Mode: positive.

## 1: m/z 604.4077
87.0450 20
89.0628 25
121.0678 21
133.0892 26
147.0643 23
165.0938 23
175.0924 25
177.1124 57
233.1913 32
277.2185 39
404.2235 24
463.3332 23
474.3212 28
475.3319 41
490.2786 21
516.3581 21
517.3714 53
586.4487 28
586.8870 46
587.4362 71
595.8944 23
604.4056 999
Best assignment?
Best ion formula, uncertain: C28H62NO10S+. The call may need more than this one scan. tR 157 s.

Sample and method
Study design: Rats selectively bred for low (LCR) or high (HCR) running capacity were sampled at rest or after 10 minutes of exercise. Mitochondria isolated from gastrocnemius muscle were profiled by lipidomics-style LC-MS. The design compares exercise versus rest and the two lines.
Run type: pooled QC
Method: positive mode
Title: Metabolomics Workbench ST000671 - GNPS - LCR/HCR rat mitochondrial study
